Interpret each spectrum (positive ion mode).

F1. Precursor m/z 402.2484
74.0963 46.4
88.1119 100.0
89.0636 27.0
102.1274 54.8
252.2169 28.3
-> Tentative composition C20H36NO7+. A better scan would help confirm this. Confidence 0.71. The spectrum may be mixed. Eluted at 1660 s. Collision energy 30.
Assigned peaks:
- m/z 74.0963 C4H12N+
- m/z 88.1119 C5H14N+
- m/z 102.1274 C6H16N+

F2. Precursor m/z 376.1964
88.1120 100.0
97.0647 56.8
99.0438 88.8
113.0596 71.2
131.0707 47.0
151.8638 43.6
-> Tentative composition C17H30NO8+. Confidence 0.57. The spectrum may be mixed. Eluted at 1659 s. Collision energy 30.
Assigned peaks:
- m/z 88.1120 C5H14N+
- m/z 97.0647 C6H9O+
- m/z 99.0438 C5H7O2+
- m/z 113.0596 C6H9O2+
- m/z 131.0707 C6H11O3+

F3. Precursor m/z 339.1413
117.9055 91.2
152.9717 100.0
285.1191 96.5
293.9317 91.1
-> Composition C15H24NaO7+; not identified further. Another ion of the same compound would help confirm this. Much of the strong signal is not assigned to this ion. The spectrum may be mixed. Eluted at 1656 s. Collision energy 30.

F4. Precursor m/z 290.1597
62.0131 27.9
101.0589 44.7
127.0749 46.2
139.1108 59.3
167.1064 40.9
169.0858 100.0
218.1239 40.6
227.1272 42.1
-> C13H24NO6+; most likely C13H20O6 as [M+NH4]+. No structure assigned. Confidence 0.82. The spectrum may be mixed. Eluted at 1659 s. Collision energy 30.
Assigned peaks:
- m/z 101.0589 C5H9O2+
- m/z 127.0749 C7H11O2+
- m/z 139.1108 C9H15O+
- m/z 167.1064 C10H15O2+
- m/z 169.0858 C9H13O3+
- m/z 227.1272 C12H19O4+ loss of CH5NO2

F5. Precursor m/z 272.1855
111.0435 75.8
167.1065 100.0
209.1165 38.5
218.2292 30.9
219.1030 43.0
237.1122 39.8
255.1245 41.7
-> Composition C14H26NO4+; not identified further. A better scan would help confirm this. Confidence 0.92. The spectrum may be mixed. Eluted at 1657 s. Collision energy 30.
Assigned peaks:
- m/z 111.0435 C6H7O2+
- m/z 167.1065 C10H15O2+
- m/z 209.1165 C12H17O3+ loss of C2H9NO

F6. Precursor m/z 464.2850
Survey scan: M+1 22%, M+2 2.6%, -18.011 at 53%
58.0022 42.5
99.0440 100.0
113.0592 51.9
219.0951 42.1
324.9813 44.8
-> C22H42NO9+; most likely C22H38O9 as [M+NH4]+. No structure assigned. A better scan would help confirm this. Confidence 0.70. Eluted at 1659 s. Collision energy 30.
Assigned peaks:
- m/z 99.0440 C5H7O2+
- m/z 113.0592 C6H9O2+

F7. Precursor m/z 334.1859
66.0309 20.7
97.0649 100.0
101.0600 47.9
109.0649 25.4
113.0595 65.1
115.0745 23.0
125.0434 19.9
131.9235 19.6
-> C15H28NO7+; most likely C15H24O7 as [M+NH4]+. No structure assigned. Confidence 0.77. The spectrum may be mixed. Eluted at 1657 s. Collision energy 30.
Assigned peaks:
- m/z 97.0649 C6H9O+
- m/z 101.0600 C5H9O2+
- m/z 109.0649 C7H9O+
- m/z 113.0595 C6H9O2+
- m/z 115.0745 C6H11O2+
- m/z 125.0434 C3H9O5+

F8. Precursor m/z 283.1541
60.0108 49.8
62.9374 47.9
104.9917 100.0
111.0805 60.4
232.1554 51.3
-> Composition C15H23O5+; not identified further. May be an in-source fragment. Much of the strong signal is not assigned to this ion. The spectrum may be mixed. Eluted at 1659 s. Collision energy 30.

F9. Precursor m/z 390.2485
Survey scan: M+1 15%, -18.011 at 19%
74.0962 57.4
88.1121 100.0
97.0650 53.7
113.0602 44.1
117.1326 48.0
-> Tentative composition C19H36NO7+. Confidence 0.90. Eluted at 1660 s. Collision energy 30.
Assigned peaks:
- m/z 74.0962 C4H12N+
- m/z 88.1121 C5H14N+
- m/z 97.0650 C6H9O+
- m/z 113.0602 C6H9O2+

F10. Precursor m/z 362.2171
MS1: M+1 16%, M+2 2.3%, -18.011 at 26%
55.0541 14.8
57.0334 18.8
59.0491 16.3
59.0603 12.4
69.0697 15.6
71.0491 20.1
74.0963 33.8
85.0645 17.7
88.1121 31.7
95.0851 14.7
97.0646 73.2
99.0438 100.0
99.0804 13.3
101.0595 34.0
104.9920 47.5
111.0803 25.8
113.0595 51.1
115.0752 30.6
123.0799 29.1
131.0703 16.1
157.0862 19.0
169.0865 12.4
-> Tentative composition C17H32NO7+. Confidence 0.59. Eluted at 1657 s. Collision energy 30.
Assigned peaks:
- m/z 55.0541 C4H7+
- m/z 57.0334 C3H5O+
- m/z 59.0491 C3H7O+
- m/z 69.0697 C5H9+
- m/z 71.0491 C4H7O+
- m/z 85.0645 C5H9O+
- m/z 95.0851 C7H11+
- m/z 97.0646 C6H9O+
- m/z 99.0438 C5H7O2+
- m/z 99.0804 C6H11O+
- m/z 101.0595 C5H9O2+
- m/z 111.0803 C7H11O+
- m/z 113.0595 C6H9O2+
- m/z 115.0752 C6H11O2+
- m/z 123.0799 C8H11O+
- m/z 131.0703 C6H11O3+
- m/z 157.0862 C8H13O3+
- m/z 169.0865 C9H13O3+

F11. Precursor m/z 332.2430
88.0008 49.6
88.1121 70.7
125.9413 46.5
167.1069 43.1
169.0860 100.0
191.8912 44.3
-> Tentative composition C17H34NO5+. Confidence 0.65. The spectrum may be mixed. Eluted at 1658 s. Collision energy 30.
Assigned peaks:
- m/z 88.1121 C5H14N+
- m/z 167.1069 C10H15O2+
- m/z 169.0860 C9H13O3+

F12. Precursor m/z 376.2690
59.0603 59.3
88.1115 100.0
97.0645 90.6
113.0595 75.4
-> Tentative composition C19H38NO6+. A better scan would help confirm this. Confidence 0.88. The spectrum may be mixed. Eluted at 1658 s. Collision energy 30.
Assigned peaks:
- m/z 88.1115 C5H14N+
- m/z 97.0645 C6H9O+
- m/z 113.0595 C6H9O2+

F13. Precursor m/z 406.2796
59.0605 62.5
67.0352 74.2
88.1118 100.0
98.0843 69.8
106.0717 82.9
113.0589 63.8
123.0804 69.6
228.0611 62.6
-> Tentative composition C20H40NO7+. A better scan would help confirm this. Much of the strong signal is not assigned to this ion. The spectrum may be mixed. Eluted at 1657 s. Collision energy 30.

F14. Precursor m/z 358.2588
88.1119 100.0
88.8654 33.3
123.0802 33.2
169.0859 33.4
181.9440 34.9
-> Tentative composition C19H36NO5+. Confidence 0.64. The spectrum may be mixed. Eluted at 1659 s. Collision energy 30.
Possible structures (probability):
- 9% CCCCCCCCCC(=O)OCC1(CO)CC(=C(C)C)C(=O)O1 as [M+NH4]+
- 5% CC=[N+]([O-])C(C)(CCCC(=O)OC(C)(C)C)CCC(=O)OC(C)(C)C as [M+H]+
- 86% other
Assigned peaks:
- m/z 88.1119 C5H14N+
- m/z 123.0802 C8H11O+
- m/z 169.0859 C9H13O3+

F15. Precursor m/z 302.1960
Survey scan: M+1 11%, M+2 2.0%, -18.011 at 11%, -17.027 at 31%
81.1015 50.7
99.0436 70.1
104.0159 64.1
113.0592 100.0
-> Tentative composition C15H28NO5+. Confidence 0.70. Eluted at 1659 s. Collision energy 30.
Assigned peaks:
- m/z 99.0436 C5H7O2+
- m/z 113.0592 C6H9O2+

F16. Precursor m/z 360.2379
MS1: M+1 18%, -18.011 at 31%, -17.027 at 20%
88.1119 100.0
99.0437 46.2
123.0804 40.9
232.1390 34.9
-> Tentative composition C18H34NO6+. A better scan would help confirm this. Confidence 0.87. Eluted at 1659 s. Collision energy 30.
Assigned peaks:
- m/z 88.1119 C5H14N+
- m/z 99.0437 C5H7O2+
- m/z 123.0804 C8H11O+

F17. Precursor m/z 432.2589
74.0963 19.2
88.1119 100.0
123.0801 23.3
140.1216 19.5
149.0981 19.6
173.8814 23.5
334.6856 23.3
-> Tentative composition C21H38NO8+. A better scan would help confirm this. Confidence 0.79. The spectrum may be mixed. Eluted at 1657 s. Collision energy 30.
Assigned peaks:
- m/z 74.0963 C4H12N+
- m/z 88.1119 C5H14N+
- m/z 123.0801 C8H11O+

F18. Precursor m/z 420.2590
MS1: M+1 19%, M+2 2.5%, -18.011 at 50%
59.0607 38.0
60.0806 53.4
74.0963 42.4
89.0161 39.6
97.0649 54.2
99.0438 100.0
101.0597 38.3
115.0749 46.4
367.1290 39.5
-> Tentative composition C20H38NO8+. A better scan would help confirm this. Confidence 0.87. Eluted at 1658 s. Collision energy 30.
Assigned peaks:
- m/z 97.0649 C6H9O+
- m/z 99.0438 C5H7O2+
- m/z 101.0597 C5H9O2+
- m/z 115.0749 C6H11O2+

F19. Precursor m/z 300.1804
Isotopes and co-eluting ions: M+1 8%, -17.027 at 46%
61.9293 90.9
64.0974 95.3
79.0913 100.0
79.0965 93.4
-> Tentative composition C15H26NO5+. A better scan would help confirm this. Much of the strong signal is not assigned to this ion. Eluted at 1660 s. Collision energy 30.

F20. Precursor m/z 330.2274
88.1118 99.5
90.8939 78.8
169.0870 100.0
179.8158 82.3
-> Tentative composition C17H32NO5+. The spectrum may be mixed. Eluted at 1657 s. Collision energy 30.

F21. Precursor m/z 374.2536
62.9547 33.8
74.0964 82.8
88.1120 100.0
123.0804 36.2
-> Tentative composition C19H36NO6+. Confidence 0.86. The spectrum may be mixed. Eluted at 1660 s. Collision energy 30.
Assigned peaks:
- m/z 74.0964 C4H12N+
- m/z 88.1120 C5H14N+
- m/z 123.0804 C8H11O+

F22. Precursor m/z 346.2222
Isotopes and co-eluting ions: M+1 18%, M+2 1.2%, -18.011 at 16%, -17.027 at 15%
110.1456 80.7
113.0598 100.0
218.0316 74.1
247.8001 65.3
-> Tentative composition C17H32NO6+. A better scan would help confirm this. Much of the strong signal is not assigned to this ion. Eluted at 1658 s. Collision energy 30.

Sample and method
Organism or sample type: Caenorhabditis elegans
Instrument: Thermo Orbitrap ID-X Tribrid
Study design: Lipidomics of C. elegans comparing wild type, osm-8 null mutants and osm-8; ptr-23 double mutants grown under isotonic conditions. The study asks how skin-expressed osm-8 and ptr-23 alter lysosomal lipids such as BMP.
This injection: time: day 1 adult; material: whole worms (day 1 adults); genotype: wild type; method: positive mode lipidomics, C18; medium: NGM plates with OP50, 51 mM NaCl
Dataset: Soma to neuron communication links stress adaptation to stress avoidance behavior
